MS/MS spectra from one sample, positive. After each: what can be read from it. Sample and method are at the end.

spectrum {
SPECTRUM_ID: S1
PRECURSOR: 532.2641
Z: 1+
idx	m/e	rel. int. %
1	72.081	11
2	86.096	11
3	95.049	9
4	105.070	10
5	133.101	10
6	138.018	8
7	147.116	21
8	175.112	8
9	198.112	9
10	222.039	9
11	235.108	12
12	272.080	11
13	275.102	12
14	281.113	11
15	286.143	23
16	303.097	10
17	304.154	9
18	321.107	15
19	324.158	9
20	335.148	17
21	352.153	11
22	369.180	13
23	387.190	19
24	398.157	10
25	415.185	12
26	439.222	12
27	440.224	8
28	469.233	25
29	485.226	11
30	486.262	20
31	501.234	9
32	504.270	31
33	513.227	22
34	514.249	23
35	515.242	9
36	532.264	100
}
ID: C27H38N3O8+; most likely C27H37N3O8 as [M+H]+. No structure assigned. tR 243 s.

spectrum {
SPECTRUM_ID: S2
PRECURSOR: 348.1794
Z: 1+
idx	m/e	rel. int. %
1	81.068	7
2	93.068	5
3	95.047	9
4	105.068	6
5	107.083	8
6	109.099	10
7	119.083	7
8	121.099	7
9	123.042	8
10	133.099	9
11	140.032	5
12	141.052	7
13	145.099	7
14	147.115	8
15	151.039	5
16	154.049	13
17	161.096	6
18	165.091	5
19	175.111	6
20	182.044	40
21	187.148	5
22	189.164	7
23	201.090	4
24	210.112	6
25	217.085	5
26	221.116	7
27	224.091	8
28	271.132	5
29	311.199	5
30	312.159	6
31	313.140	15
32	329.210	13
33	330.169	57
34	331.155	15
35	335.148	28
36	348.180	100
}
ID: Ion formula C19H26NO5+; adduct and structure open. This scan alone may not settle the call. tR 248 s.

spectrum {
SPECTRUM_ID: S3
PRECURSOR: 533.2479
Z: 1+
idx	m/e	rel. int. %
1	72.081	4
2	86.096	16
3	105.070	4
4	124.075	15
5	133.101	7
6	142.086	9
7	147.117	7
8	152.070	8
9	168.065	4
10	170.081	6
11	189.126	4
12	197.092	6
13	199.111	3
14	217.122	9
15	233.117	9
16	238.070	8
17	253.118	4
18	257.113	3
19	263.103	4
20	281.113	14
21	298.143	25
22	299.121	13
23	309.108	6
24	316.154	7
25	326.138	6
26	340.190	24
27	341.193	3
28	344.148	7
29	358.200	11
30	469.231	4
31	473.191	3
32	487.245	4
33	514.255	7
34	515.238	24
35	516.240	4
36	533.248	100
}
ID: Ion formula probably C27H37N2O9+. This scan alone may not settle the call. tR 247 s.

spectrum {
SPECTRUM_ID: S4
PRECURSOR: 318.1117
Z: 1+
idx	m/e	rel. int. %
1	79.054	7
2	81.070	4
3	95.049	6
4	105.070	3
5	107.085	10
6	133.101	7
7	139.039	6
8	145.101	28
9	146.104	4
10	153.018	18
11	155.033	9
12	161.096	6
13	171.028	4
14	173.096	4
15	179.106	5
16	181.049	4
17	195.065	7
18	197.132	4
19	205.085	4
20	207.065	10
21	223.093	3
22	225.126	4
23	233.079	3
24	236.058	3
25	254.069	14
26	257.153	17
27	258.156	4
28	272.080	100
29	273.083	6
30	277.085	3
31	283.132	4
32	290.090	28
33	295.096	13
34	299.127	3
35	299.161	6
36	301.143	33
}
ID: Small ions: 155.033 C7H7O4+, 145.101 C11H13+, 139.039 C7H7O3+, 133.101 C10H13+, 107.085 C8H11+, 95.049 C6H7O+, 79.054 C6H7+. tR 246 s.

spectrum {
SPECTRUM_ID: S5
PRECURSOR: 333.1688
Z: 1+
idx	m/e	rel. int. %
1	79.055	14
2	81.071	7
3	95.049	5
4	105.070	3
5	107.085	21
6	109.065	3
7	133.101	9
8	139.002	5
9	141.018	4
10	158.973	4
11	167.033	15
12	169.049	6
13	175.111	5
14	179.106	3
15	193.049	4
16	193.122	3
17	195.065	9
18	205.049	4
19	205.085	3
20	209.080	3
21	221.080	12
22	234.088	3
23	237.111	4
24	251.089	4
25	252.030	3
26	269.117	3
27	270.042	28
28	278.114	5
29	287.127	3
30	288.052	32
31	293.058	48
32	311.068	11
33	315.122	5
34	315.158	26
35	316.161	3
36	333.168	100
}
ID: C19H25O5+; most likely C19H24O5 as [M+H]+. No structure assigned. tR 247 s.

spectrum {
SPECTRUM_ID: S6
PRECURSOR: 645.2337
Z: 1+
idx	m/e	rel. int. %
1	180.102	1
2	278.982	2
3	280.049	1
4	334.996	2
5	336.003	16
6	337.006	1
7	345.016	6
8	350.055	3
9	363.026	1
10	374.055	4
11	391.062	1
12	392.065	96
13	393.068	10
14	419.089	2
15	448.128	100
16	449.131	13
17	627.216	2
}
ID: Ion formula probably C33H39O13+. What was isolated is the M+2 isotope of that ion. tR 237 s.

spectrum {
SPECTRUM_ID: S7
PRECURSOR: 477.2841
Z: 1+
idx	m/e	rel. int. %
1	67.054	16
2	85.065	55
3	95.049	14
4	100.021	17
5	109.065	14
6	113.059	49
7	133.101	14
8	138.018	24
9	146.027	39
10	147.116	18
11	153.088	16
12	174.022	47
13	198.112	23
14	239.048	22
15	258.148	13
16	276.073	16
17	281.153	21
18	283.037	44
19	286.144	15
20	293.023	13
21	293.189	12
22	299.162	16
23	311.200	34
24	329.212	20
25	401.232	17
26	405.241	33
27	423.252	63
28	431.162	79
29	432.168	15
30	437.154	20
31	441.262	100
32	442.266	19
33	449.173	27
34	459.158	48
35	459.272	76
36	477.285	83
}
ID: Ion formula probably C27H41O7+. tR 243 s.

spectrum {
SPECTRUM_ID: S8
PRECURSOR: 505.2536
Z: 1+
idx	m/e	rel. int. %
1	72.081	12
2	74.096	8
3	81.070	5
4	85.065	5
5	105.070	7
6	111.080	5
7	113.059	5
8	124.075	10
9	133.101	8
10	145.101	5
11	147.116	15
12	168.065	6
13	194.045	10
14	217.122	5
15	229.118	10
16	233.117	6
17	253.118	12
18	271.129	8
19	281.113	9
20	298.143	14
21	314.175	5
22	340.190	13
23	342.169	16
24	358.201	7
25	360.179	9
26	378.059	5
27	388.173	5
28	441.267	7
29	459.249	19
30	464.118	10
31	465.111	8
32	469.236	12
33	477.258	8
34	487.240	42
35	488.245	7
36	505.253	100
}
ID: Ion formula C26H37N2O8+; adduct and structure open. tR 248 s.

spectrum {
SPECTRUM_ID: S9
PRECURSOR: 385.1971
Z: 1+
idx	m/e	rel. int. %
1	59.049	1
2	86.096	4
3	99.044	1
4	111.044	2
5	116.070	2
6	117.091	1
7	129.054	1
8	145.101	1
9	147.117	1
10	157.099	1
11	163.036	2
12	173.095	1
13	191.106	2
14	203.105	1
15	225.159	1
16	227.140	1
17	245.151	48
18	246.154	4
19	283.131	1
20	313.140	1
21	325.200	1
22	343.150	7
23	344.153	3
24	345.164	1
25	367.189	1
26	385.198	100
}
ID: C21H30NaO5+; most likely C21H30O5 as [M+Na]+. No structure assigned. tR 245 s.
Candidates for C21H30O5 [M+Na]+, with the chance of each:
9% Talarolutin A, CC1CC(=O)C2=C(O1)OC1(C)CCC3C(C)(C)C(O)CC(=O)C3(C)C1C2
6% CC1CC(=O)C2=C(O1)OC1(C)CCC3(O)C(C)(C)CCC(=O)C3(C)C1C2
85% not listed

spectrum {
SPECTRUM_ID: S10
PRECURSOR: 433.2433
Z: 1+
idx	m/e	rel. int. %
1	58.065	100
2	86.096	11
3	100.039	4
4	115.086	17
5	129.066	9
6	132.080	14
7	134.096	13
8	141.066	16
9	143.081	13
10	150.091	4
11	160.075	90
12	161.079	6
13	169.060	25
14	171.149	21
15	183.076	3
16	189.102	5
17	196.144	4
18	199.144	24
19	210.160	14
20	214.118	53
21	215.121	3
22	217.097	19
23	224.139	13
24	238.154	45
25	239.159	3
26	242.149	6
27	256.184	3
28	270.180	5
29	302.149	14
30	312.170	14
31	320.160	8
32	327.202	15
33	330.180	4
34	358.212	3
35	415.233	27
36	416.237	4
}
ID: Tentatively CC(C)CC1NC(=O)C(C)N(C)C(=O)CNC(=O)C(C(O)c2ccccc2)N(C)C1=O or a related isomer (C22H32N4O5, [M+H]+). tR 249 s.
Candidates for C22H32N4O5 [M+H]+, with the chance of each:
66% CC(C)CC1NC(=O)C(C)N(C)C(=O)CNC(=O)C(C(O)c2ccccc2)N(C)C1=O
34% not listed

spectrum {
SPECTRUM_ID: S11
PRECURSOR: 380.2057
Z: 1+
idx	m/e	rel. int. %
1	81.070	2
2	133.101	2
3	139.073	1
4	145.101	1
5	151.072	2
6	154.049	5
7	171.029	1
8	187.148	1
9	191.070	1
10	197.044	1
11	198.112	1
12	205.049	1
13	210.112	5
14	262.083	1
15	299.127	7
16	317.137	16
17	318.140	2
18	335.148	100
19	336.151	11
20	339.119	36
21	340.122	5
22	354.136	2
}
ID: C20H30NO6+; most likely C20H26O6 as [M+NH4]+. No structure assigned. This scan alone may not settle the call. tR 237 s.

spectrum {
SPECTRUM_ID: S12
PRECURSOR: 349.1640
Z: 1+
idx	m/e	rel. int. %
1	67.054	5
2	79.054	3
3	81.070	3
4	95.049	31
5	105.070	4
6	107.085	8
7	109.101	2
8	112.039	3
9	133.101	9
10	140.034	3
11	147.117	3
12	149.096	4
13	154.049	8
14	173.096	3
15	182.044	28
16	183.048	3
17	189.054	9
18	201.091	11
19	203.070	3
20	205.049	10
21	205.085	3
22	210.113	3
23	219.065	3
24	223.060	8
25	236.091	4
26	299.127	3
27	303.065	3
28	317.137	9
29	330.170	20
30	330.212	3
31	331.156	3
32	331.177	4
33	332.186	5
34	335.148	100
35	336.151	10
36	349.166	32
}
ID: C19H25O6+; most likely C19H24O6 as [M+H]+. No structure assigned. tR 242 s.

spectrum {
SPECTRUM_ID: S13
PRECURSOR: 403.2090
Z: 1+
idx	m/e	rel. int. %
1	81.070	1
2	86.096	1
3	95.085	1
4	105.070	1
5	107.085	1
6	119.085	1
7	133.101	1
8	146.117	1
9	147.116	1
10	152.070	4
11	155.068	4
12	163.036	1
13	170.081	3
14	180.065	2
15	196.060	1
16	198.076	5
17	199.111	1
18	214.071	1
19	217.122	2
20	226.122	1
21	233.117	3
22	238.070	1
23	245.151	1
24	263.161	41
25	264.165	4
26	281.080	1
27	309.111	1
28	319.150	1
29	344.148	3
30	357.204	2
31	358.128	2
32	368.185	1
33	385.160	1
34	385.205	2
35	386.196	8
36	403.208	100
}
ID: C21H32NaO6+; most likely C21H32O6 as [M+Na]+. No structure assigned. This scan alone may not settle the call. tR 242 s.
Candidates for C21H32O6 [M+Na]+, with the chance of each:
11% Tricycloalterfurene C, CC(=CC1CC2(C)OC3=C(CC2O1)C(=O)CCC3O)CCC(O)C(C)(C)O
11% Tricycloalterfurene D, CC(=CC1CC2(C)OC3=C(CC2O1)C(=O)C(O)CC3)CCC(O)C(C)(C)O
5% CC1CC(=O)C2=C(O1)OC1(C)CCC3(O)C(C)(C)C(O)CC(O)C3(C)C1C2
73% not listed

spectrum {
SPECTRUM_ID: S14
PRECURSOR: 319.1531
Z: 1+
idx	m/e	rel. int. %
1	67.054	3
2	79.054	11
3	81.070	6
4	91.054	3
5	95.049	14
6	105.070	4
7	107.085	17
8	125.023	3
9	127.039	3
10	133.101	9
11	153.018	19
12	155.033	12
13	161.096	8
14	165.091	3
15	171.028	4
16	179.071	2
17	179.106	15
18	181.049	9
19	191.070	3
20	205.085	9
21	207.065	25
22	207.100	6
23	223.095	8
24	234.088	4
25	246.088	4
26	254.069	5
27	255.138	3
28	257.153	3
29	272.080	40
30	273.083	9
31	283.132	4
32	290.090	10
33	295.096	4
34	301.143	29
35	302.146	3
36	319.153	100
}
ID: C18H23O5+; most likely C18H22O5 as [M+H]+. No structure assigned. tR 243 s.

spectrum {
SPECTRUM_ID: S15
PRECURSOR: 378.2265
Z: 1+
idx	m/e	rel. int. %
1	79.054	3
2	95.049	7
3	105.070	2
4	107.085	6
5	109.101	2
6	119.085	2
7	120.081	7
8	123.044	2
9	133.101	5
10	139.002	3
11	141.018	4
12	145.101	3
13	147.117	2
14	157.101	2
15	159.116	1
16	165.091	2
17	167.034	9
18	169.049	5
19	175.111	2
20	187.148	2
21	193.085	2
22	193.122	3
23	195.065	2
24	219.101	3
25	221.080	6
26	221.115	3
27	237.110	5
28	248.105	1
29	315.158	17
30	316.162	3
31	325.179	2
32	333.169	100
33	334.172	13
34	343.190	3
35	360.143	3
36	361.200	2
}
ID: C21H32NO5+; most likely C21H28O5 as [M+NH4]+. No structure assigned. tR 244 s.

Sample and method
Source: Alternaria
Mass spectrometer: Q Exactive
Time: 3 weeks
Method: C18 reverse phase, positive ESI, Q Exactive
Extract: ethyl acetate
Material: fungal culture extract
Data set: Chemical and Genetic Fungal Diversity
